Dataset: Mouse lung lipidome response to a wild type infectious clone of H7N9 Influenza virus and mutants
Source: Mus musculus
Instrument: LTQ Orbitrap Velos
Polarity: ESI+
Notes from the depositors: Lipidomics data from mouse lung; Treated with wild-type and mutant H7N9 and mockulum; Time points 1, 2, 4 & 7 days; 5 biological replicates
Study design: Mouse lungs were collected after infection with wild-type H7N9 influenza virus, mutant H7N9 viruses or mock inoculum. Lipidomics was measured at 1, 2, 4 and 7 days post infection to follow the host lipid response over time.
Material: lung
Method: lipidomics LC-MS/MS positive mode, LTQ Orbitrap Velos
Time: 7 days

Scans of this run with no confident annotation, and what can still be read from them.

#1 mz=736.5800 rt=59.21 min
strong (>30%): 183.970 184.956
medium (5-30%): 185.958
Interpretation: Ion formula probably C40H83NO8P+. A better scan would help confirm this. Much of the strong signal is not assigned to this ion.

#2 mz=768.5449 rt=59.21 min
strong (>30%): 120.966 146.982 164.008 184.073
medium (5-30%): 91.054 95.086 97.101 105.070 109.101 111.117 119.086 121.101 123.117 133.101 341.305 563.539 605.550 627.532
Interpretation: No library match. Formula: undetermined. Small ions: 133.101 C10H13+, 123.117 C9H15+, 121.101 C9H13+, 119.086 C9H11+, 111.117 C8H15+, 109.101 C8H13+, 105.070 C8H9+, 97.101 C7H13+, 95.086 C7H11+, 91.054 C7H7+.

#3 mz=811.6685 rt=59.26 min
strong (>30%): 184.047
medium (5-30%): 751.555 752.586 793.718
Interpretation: Ion formula probably C47H92N2O6P+. Another ion of the same compound would help confirm this.

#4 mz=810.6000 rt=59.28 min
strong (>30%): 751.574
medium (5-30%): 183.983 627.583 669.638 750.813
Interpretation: Ion formula probably C46H85NO8P+. Much of the strong signal is not assigned to this ion.

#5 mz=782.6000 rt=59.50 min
strong (>30%): 390.344 392.348 393.336 [C25H45O3+] 394.335 641.628 722.618 723.568 [C43H80O6P+]
medium (5-30%): 184.050 389.357 391.335 599.603 [C41H77NO+•] 602.658 [C42H84N+] 620.643 763.704 764.667
Interpretation: Ion formula probably C45H85NO7P+. A better scan would help confirm this.

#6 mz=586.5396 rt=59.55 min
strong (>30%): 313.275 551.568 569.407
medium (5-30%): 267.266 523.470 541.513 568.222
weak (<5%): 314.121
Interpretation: Ion formula probably C35H72NO5+.

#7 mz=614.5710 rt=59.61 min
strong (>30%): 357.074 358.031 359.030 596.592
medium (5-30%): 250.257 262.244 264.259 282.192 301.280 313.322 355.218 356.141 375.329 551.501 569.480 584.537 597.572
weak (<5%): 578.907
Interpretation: Ion formula probably C37H76NO5+. A better scan would help confirm this. Much of the strong signal is not assigned to this ion.

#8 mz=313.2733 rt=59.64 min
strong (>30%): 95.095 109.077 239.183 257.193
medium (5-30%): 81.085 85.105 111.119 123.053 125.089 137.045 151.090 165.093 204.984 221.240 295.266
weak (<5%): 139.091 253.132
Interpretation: Ion formula C19H37O3+; adduct and structure open. A better scan would help confirm this. Much of the strong signal is not assigned to this ion.

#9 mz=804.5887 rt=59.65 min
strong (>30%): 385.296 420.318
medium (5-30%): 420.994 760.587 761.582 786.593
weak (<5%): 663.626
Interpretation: Ion formula C47H83NO7P+; adduct and structure open. A better scan would help confirm this.

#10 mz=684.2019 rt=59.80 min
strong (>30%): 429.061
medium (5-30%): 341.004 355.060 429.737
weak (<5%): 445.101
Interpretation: Reads as siloxane background ion. A better scan would help confirm this.

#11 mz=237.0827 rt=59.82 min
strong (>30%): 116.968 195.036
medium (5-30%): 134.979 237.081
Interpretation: Likely calcium adduct ion: CaC8H21O3S+.

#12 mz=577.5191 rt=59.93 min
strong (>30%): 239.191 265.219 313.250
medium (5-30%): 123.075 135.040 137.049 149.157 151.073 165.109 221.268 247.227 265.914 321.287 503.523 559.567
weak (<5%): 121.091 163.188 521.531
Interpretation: Ion formula probably C37H69O4+. A better scan would help confirm this.

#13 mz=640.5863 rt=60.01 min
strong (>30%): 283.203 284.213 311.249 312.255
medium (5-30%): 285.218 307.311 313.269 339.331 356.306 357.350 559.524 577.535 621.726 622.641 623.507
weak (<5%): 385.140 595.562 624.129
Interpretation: Ion formula probably C39H78NO5+. A better scan would help confirm this.

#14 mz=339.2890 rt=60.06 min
strong (>30%): 339.290 [C21H39O3+ (precursor)]
medium (5-30%): 95.086 [C7H11+] 97.101 [C7H13+] 109.101 [C8H13+] 111.117 [C8H15+] 121.101 [C9H13+] 135.117 [C10H15+] 149.133 [C11H17+] 247.242 [C18H31+] 265.253 [C18H33O+]
weak (<5%): 93.070 [C7H9+] 97.065 [C6H9O+] 107.086 [C8H11+] 111.081 [C7H11O+] 123.117 [C9H15+] 125.096 [C8H13O+] 139.112 [C9H15O+] 163.148 [C12H19+]
Interpretation: Ion C21H39O3+, likely [M+H-H2O]+ of C21H40O4; structure open.

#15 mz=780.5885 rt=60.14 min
strong (>30%): 389.311 392.235 [C22H35NO3P+]
medium (5-30%): 392.898 420.268 639.546 [C39H76O4P+] 762.595
weak (<5%): 364.224
Interpretation: Ion formula probably C45H83NO7P+. Likely class: Glycerophospholipids.
